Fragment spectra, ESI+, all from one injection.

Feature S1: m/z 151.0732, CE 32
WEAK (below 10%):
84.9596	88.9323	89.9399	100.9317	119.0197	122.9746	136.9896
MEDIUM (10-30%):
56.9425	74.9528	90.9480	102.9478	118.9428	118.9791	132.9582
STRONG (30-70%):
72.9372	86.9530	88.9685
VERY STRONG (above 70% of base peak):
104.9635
Best ion formula, uncertain: C7H12NaO2+. Another ion of the same compound would help confirm this. Much of the strong signal is not assigned to this ion. The spectrum may be mixed. tR 7.0 min.

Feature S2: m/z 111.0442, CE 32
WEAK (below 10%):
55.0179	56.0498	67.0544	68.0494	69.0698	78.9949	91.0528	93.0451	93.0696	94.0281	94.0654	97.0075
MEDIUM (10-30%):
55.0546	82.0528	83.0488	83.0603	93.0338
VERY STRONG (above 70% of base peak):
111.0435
Ion C6H7O2+, likely [M+H]+ of C6H6O2; structure open. The spectrum may be mixed. tR 7.1 min.

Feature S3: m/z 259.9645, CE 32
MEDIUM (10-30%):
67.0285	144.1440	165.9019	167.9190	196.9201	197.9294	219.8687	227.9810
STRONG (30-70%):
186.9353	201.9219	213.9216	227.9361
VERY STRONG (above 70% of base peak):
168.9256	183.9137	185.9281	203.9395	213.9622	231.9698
Precursor loses CO to 231.9698, C2H6O to 213.9216. The spectrum may be mixed. tR 7.0 min.

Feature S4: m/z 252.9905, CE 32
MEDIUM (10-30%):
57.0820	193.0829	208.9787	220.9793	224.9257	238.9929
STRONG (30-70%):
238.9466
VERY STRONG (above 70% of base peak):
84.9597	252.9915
Likely inorganic or metal-containing ion. Confidence 0.65. The spectrum may be mixed. tR 7.0 min.

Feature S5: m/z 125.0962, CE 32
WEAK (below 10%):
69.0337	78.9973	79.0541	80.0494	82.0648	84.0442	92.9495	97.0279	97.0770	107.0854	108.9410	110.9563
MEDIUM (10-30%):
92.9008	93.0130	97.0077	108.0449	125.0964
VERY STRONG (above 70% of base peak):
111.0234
Best ion formula, uncertain: C8H13O+. Possibly formed in the source. Much of the strong signal is not assigned to this ion. The spectrum may be mixed. tR 7.1 min.

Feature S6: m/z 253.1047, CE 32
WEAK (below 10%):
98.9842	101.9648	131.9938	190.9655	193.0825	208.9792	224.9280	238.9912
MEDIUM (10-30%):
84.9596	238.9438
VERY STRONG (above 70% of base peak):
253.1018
Likely inorganic or metal-containing ion. Confidence 0.80. The spectrum may be mixed. tR 7.0 min.

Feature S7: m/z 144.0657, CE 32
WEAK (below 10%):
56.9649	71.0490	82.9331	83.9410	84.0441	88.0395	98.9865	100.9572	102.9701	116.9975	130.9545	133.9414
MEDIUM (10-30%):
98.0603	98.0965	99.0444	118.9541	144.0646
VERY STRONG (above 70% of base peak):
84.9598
Best ion formula, uncertain: C6H10NO3+. This spectrum alone may not be enough to confirm it. Much of the strong signal is not assigned to this ion. The spectrum may be mixed. tR 7.0 min.

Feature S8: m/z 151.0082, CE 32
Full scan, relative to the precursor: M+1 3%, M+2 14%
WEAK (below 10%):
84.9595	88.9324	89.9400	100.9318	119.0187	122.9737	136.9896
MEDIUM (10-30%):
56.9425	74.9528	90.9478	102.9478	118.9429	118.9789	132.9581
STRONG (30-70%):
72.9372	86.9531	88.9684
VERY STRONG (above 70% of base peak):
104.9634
Likely inorganic or metal-containing ion. Confidence 0.80. tR 7.1 min.

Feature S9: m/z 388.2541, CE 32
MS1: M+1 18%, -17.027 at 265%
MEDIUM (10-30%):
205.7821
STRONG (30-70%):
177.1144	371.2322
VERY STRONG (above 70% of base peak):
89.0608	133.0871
Composition C16H38NO9+; not identified further. A better scan would help confirm this. tR 7.0 min.

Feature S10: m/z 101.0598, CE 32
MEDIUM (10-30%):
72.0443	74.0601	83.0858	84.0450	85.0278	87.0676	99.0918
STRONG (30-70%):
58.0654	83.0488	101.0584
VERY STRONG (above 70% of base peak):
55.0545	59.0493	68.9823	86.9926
Tentatively Acetylacetone, CC(=O)CC(C)=O (C5H8O2, [M+H]+). The spectrum may be mixed. tR 7.1 min.

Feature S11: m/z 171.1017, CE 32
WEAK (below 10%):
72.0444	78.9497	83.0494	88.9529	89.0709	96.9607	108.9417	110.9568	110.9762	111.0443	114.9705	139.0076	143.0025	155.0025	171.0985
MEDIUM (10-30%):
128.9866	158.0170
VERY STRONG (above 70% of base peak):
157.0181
Best ion formula, uncertain: C9H15O3+. Another ion of the same compound would help confirm this. Much of the strong signal is not assigned to this ion. The spectrum may be mixed. tR 7.1 min.

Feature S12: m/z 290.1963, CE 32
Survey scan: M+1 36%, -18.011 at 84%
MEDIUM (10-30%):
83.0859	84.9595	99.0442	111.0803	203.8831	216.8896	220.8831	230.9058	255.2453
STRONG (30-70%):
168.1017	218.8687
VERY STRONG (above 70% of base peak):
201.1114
Fragments with one fitting formula: 111.0803 C7H11O+, 99.0442 C5H7O2+, 83.0859 C6H11+. tR 7.1 min.

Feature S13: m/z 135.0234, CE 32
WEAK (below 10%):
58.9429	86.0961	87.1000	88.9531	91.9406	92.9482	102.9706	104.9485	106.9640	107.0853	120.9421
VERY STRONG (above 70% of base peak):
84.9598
Likely inorganic or metal-containing ion. Confidence 0.80. The spectrum may be mixed. tR 7.0 min.

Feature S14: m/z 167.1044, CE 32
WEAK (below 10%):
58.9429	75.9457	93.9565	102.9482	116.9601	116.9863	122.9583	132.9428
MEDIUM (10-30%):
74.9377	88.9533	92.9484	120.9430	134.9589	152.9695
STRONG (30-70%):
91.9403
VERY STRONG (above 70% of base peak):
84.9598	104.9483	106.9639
Likely inorganic or metal-containing ion. Confidence 0.80. The spectrum may be mixed. tR 7.1 min.

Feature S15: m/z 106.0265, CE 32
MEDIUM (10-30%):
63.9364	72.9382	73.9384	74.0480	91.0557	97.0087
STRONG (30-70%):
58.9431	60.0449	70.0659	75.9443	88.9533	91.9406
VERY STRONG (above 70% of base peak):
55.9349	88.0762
No annotation. The spectrum may be mixed. tR 6.9 min.

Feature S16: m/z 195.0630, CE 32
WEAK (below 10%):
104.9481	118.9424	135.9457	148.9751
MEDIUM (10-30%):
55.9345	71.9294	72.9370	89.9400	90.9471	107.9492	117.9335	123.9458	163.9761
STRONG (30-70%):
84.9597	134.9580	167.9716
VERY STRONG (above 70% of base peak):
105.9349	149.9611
Likely inorganic or metal-containing ion. Confidence 0.80. The spectrum may be mixed. tR 7.1 min.

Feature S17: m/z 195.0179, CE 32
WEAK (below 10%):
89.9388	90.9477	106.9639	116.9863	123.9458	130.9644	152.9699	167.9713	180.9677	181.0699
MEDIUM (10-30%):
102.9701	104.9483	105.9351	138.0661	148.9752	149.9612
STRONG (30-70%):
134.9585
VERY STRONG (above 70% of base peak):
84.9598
Likely inorganic or metal-containing ion. Confidence 0.80. The spectrum may be mixed. tR 7.0 min.

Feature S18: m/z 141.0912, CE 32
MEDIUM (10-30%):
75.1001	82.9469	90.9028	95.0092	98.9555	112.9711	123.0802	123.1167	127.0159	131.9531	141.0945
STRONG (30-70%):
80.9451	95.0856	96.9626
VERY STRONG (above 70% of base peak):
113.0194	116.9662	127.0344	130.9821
Composition C8H13O2+; not identified further. Possibly formed in the source. Much of the strong signal is not assigned to this ion. The spectrum may be mixed. tR 7.1 min.

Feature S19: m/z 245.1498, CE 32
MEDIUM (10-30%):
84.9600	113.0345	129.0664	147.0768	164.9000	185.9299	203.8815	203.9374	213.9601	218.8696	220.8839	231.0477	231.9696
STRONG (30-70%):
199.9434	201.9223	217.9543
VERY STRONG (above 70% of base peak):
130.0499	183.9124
Fragments with one fitting formula: 147.0768 C5H11N2O3+, 130.0499 C5H8NO3+, 129.0664 C5H9N2O2+, 113.0345 C4H5N2O2+. The spectrum may be mixed. tR 6.9 min.

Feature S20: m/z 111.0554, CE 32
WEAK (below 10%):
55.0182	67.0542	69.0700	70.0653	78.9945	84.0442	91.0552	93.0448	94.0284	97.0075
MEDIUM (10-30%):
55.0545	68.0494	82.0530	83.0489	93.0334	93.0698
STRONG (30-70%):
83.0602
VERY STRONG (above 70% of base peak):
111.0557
Ion C5H7N2O+, likely [M+H]+ of C5H6N2O; structure open. The spectrum may be mixed. tR 7.1 min.

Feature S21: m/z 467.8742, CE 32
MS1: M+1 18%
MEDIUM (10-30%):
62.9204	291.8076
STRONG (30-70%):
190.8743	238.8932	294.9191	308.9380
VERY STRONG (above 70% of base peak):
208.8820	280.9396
Likely inorganic or metal-containing ion. Confidence 0.80. tR 7.0 min.

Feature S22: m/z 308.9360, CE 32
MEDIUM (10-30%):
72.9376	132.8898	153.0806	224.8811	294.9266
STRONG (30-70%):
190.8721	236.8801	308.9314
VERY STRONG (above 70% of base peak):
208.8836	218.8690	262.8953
Likely inorganic or metal-containing ion. Confidence 0.80. The spectrum may be mixed. tR 6.9 min.

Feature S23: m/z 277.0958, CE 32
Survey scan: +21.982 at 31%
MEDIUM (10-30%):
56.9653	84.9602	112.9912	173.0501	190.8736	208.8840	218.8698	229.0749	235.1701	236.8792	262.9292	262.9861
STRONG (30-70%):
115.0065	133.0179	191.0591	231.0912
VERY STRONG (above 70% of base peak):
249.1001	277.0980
Reads as calcium adduct ion (CaC10H21O6+). Confidence 0.53. tR 7.0 min.

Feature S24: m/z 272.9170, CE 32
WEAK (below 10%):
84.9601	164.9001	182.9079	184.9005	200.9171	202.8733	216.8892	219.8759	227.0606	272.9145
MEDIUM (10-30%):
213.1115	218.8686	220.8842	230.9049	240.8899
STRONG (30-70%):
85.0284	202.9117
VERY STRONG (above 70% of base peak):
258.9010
Likely inorganic or metal-containing ion. Confidence 0.80. tR 7.0 min.

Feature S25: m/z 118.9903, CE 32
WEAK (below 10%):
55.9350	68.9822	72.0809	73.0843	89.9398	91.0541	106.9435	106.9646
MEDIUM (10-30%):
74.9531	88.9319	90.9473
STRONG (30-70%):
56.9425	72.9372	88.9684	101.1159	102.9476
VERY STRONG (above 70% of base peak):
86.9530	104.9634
Likely inorganic or metal-containing ion. Confidence 0.80. The spectrum may be mixed. tR 7.1 min.

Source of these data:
Source: Homo sapiens
Mass spectrometer: Thermo Q Exactive HF-X Orbitrap
Study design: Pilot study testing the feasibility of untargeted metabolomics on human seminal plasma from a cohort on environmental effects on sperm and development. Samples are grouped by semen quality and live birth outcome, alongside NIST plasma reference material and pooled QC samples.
Sample metadata: material: NIST SRM 1950 blood plasma; run type: standard; chromatography: Reversed phase; Acquity UPLC HSS T3 C18 (100 x 2.1mm, 1.8um)
Data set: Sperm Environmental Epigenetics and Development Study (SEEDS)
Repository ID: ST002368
